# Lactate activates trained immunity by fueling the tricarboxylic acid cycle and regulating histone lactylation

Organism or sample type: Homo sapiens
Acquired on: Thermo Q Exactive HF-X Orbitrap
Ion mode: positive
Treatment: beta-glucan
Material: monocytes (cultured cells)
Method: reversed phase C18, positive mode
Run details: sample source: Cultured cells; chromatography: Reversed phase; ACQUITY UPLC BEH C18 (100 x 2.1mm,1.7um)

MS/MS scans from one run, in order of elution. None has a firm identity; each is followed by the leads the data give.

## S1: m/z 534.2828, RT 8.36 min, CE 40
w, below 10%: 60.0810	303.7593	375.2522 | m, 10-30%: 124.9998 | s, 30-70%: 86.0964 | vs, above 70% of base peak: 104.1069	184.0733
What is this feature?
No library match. Ranked ion formulas (unconfirmed): C25H45NO9P+ 0.70. The first would be C25H44NO9P as [M+H]+. Under C25H45NO9P+: fragment formulas: 375.2522 C23H35O4+, 124.9998 C2H6O4P+, 104.1069 C5H14NO+, 86.0964 C5H12N+, 60.0810 C3H10N+. The spectrum may be mixed.

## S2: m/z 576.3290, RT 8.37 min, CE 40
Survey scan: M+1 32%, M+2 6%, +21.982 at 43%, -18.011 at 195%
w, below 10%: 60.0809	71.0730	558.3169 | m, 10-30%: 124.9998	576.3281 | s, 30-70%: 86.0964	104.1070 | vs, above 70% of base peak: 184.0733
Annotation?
Ion C28H51NO9P+, likely [M+H]+ of C28H50NO9P; structure open. Likely class: Glycerophospholipids.
Fragment ions: m/z 60.0809 C3H10N+; m/z 86.0964 C5H12N+; m/z 104.1070 C5H14NO+; m/z 124.9998 C2H6O4P+; m/z 558.3169 C28H49NO8P+; m/z 576.3281 precursor

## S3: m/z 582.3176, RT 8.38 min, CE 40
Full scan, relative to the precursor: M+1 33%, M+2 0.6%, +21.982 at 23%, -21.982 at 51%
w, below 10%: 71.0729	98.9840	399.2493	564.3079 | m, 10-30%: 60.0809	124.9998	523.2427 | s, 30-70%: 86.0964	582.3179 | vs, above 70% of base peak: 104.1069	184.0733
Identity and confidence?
Ion formula probably C30H49NO8P+. Likely class: Glycerophospholipids.
Fragment ions: m/z 60.0809 C3H10N+; m/z 86.0964 C5H12N+; m/z 98.9840 H4O4P+; m/z 104.1069 C5H14NO+; m/z 124.9998 C2H6O4P+; m/z 399.2493 C18H40O7P+; m/z 564.3079 C30H47NO7P+; m/z 582.3179 precursor

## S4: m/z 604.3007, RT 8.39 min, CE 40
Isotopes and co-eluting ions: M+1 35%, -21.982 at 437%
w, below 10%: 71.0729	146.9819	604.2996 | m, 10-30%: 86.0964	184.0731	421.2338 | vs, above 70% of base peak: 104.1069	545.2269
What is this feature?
Ion formula probably C30H48NNaO8P+. This ion alone may not settle the call.
Fragment ions: m/z 86.0964 C5H12N+; m/z 104.1069 C5H14NO+; m/z 146.9819 C2H5NaO4P+; m/z 545.2269 C27H39NaO8P+; m/z 604.2996 precursor

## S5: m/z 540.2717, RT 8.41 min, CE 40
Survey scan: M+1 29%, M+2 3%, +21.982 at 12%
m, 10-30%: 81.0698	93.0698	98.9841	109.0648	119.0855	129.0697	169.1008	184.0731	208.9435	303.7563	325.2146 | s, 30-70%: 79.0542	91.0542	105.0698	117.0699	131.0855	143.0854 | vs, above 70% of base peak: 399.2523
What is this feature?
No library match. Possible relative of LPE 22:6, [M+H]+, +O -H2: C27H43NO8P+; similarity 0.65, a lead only. Ranked ion formulas (unconfirmed): C27H43NO8P+ 0.77. The first would be C27H42NO8P as [M+H]+. Under C27H43NO8P+: fragments: 399.2523 C25H35O4+, 325.2146 C15H34O5P+, 169.1008 C13H13+, 143.0854 C11H11+, 131.0855 C10H11+, 129.0697 C10H9+, 119.0855 C9H11+, 117.0699 C9H9+, 109.0648 C7H9O+, 105.0698 C8H9+, 98.9841 H4O4P+, 93.0698 C7H9+, 91.0542 C7H7+, 81.0698 C6H9+, 79.0542 C6H7+. Neutral losses: C2H8NO4P to 399.2523.

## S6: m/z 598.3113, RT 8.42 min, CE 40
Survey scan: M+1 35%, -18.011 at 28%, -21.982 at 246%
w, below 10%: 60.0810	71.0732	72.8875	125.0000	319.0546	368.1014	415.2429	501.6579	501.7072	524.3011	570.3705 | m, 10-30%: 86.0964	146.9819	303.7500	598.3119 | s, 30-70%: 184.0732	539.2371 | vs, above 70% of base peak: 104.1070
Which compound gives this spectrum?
Ion formula probably C28H50NNaO9P+. Likely class: Glycerophospholipids.
Fragment ions: m/z 60.0810 C3H10N+; m/z 86.0964 C5H12N+; m/z 104.1070 C5H14NO+; m/z 146.9819 C2H5NaO4P+; m/z 539.2371 C25H41NaO9P+; m/z 598.3119 precursor

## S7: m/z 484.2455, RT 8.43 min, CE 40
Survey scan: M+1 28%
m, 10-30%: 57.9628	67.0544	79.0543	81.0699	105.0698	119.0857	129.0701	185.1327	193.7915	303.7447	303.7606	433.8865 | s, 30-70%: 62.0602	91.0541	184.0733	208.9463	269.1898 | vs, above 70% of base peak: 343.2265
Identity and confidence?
Ion formula probably C24H39NO7P+.
Fragment ions: m/z 62.0602 C2H8NO+; m/z 67.0544 C5H7+; m/z 79.0543 C6H7+; m/z 81.0699 C6H9+; m/z 91.0541 C7H7+; m/z 105.0698 C8H9+; m/z 119.0857 C9H11+; m/z 129.0701 C10H9+; m/z 185.1327 C14H17+; m/z 269.1898 C19H25O+; m/z 343.2265 C22H31O3+

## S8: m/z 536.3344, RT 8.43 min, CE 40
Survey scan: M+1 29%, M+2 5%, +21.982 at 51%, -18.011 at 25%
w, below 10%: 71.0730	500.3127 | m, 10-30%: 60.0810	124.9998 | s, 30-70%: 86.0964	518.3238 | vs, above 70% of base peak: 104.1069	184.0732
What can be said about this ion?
Tentatively the lipid LPC 18:2;O (C26H50NO8P, [M+H]+).
Fragment ions: m/z 60.0810 C3H10N+; m/z 86.0964 C5H12N+; m/z 104.1069 C5H14NO+; m/z 124.9998 C2H6O4P+; m/z 500.3127 C26H47NO6P+; m/z 518.3238 C26H49NO7P+

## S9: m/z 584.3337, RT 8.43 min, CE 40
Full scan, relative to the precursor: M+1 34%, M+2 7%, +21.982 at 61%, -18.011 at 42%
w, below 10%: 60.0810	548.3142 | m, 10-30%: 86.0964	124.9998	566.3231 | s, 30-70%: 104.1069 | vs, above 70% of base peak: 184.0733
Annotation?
Tentatively the lipid LPC 22:6;O (C30H50NO8P, [M+H]+).
Fragment ions: m/z 60.0810 C3H10N+; m/z 86.0964 C5H12N+; m/z 104.1069 C5H14NO+; m/z 124.9998 C2H6O4P+; m/z 548.3142 C30H47NO6P+; m/z 566.3231 C30H49NO7P+

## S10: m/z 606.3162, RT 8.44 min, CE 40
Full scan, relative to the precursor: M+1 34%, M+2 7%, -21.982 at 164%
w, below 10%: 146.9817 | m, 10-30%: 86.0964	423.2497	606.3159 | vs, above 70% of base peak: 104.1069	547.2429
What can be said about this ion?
Tentatively the lipid LPC 22:6;O (C30H50NO8P, [M+Na]+).
Fragment ions: m/z 86.0964 C5H12N+; m/z 104.1069 C5H14NO+; m/z 146.9817 C2H5NaO4P+; m/z 547.2429 C27H41NaO8P+; m/z 606.3159 precursor

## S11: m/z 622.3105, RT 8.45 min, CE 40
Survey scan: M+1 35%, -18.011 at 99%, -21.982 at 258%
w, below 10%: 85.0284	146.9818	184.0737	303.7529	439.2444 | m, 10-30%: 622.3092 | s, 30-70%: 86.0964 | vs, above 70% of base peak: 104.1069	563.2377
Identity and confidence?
Tentatively the lipid PC 22:5;O (C30H50NO9P, [M+Na]+).
Fragment ions: m/z 85.0284 C4H5O2+; m/z 86.0964 C5H12N+; m/z 104.1069 C5H14NO+; m/z 146.9818 C2H5NaO4P+; m/z 563.2377 C27H41NaO9P+; m/z 622.3092 precursor

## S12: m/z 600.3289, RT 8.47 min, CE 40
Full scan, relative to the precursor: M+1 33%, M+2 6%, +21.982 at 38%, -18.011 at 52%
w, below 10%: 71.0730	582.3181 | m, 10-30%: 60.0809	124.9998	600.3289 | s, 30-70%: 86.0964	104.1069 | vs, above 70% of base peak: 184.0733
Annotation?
Ion C30H51NO9P+, likely [M+H]+ of C30H50NO9P; structure open. Likely class: Glycerophospholipids.
Fragment ions: m/z 60.0809 C3H10N+; m/z 86.0964 C5H12N+; m/z 104.1069 C5H14NO+; m/z 124.9998 C2H6O4P+; m/z 582.3181 C30H49NO8P+; m/z 600.3289 precursor

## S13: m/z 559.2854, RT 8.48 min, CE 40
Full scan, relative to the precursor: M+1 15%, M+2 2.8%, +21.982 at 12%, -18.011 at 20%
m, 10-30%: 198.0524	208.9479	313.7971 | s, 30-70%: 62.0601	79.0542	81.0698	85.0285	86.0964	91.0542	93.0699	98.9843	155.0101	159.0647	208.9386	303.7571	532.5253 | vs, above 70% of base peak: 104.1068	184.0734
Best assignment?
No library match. Formula: undetermined. Low-mass fragments fit 104.1068 C5H14NO+, 93.0699 C7H9+, 91.0542 C7H7+, 86.0964 C5H12N+, 85.0285 C4H5O2+, 81.0698 C6H9+, 79.0542 C6H7+, 62.0601 C2H8NO+. Commonly read as 104.1068 (choline), 91.0542 (benzyl or tropylium), though other structures fit.

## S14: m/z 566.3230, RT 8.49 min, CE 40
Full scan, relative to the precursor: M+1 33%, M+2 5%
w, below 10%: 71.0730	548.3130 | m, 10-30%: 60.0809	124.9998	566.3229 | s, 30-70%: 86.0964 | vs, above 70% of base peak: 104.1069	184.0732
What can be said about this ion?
Ion formula probably C30H49NO7P+.
Fragment ions: m/z 60.0809 C3H10N+; m/z 86.0964 C5H12N+; m/z 104.1069 C5H14NO+; m/z 124.9998 C2H6O4P+; m/z 548.3130 C30H47NO6P+; m/z 566.3229 precursor

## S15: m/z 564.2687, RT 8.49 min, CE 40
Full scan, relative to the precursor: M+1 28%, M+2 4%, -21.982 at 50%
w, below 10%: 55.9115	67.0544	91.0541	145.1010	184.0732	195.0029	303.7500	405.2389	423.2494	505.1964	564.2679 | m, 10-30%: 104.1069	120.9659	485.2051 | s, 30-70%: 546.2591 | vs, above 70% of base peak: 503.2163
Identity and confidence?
Ion formula probably C27H44NNaO8P+.
Fragment ions: m/z 67.0544 C5H7+; m/z 91.0541 C7H7+; m/z 104.1069 C5H14NO+; m/z 145.1010 C11H13+; m/z 195.0029 C3H9NaO6P+; m/z 423.2494 C25H36NaO4+; m/z 503.2163 C25H37NaO7P+; m/z 505.1964 C24H35NaO8P+; m/z 546.2591 C27H42NNaO7P+; m/z 564.2679 precursor

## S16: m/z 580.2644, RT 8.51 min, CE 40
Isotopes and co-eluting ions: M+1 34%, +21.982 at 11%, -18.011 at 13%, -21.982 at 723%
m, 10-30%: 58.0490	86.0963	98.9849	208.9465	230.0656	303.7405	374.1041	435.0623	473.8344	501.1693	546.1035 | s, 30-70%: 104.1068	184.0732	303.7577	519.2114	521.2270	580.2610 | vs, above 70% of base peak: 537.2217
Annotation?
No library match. Formula: undetermined. Low-mass fragments fit 104.1068 C5H14NO+, 86.0963 C5H12N+. Commonly read as 104.1068 (choline), though other structures fit.

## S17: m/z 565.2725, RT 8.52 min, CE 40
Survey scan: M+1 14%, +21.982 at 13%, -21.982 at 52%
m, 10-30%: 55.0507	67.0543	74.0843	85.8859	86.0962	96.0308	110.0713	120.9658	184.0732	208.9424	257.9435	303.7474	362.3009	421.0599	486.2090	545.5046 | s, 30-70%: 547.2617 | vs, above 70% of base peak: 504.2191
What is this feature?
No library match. Formula: undetermined. Neutral losses: H2O to 547.2617. Low-mass fragments fit 110.0713 C5H8N3+, 86.0962 C5H12N+, 67.0543 C5H7+.

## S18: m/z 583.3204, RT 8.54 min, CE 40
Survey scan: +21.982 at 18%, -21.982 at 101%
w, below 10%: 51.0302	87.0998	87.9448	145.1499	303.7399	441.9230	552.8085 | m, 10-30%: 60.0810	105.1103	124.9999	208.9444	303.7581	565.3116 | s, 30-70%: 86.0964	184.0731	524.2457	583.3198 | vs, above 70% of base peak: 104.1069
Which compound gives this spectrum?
Probably PC 20:3, C28H50NO8P, as [M+Na]+. What was isolated is the M+1 isotope of that ion.

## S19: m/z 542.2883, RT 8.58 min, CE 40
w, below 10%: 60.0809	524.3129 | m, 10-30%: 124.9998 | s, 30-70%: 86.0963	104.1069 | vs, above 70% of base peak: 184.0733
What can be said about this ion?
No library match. Formula: undetermined. Low-mass fragments fit 104.1069 C5H14NO+, 86.0963 C5H12N+, 60.0809 C3H10N+. Commonly read as 104.1069 (choline), though other structures fit. The spectrum may be mixed.

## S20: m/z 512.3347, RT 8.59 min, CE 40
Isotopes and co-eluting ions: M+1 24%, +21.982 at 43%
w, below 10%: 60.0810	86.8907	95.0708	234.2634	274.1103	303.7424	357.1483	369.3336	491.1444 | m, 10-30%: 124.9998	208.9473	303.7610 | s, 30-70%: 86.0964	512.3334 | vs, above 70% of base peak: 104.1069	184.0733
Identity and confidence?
Tentatively the lipid LPC 16:0;O (C24H50NO8P, [M+H]+).
Fragment ions: m/z 60.0810 C3H10N+; m/z 86.0964 C5H12N+; m/z 104.1069 C5H14NO+; m/z 124.9998 C2H6O4P+; m/z 512.3334 precursor

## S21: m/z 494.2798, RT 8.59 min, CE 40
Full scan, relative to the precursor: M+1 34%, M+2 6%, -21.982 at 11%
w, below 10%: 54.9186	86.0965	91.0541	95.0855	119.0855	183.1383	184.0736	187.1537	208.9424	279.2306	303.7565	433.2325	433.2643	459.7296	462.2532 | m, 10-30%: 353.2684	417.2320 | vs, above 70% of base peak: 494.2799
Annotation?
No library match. Formula: undetermined. Neutral losses: CH4O to 462.2532. Low-mass fragments fit 119.0855 C9H11+, 95.0855 C7H11+, 91.0541 C7H7+, 86.0965 C5H12N+. Commonly read as 91.0541 (benzyl or tropylium), though other structures fit.

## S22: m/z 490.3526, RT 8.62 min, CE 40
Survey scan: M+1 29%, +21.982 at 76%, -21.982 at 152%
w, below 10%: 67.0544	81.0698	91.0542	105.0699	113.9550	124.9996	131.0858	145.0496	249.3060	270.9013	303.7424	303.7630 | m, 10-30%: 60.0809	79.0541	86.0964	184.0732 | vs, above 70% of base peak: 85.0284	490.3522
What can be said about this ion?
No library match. Ranked ion formulas (unconfirmed): C29H48NO5+ 0.76. Under C29H48NO5+: assigned ions: 145.0496 C6H9O4+, 131.0858 C10H11+, 105.0699 C8H9+, 91.0542 C7H7+, 86.0964 C5H12N+, 85.0284 C4H5O2+, 81.0698 C6H9+, 79.0541 C6H7+, 67.0544 C5H7+, 60.0809 C3H10N+.

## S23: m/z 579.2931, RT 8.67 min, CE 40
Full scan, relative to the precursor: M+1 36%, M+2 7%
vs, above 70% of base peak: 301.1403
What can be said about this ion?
Ion formula probably C32H44NaO8+.
Fragment ions: m/z 301.1403 C16H22NaO4+

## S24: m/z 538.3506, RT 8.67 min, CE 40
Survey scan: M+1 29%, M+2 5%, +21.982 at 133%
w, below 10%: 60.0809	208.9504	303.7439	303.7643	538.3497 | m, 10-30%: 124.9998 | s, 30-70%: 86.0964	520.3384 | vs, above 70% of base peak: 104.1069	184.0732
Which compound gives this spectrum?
Probably LPC 18:1;O, C26H52NO8P, as [M+H]+.
Fragment ions: m/z 60.0809 C3H10N+; m/z 86.0964 C5H12N+; m/z 104.1069 C5H14NO+; m/z 124.9998 C2H6O4P+; m/z 520.3384 C26H51NO7P+; m/z 538.3497 precursor

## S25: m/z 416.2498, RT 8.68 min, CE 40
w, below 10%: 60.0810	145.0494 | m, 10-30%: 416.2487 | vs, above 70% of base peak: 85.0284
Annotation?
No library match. Formula: undetermined. Low-mass fragments fit 85.0284 C4H5O2+, 60.0810 C3H10N+. Commonly read as 85.0284 (the acylcarnitine marker), though other structures fit. The spectrum may be mixed.
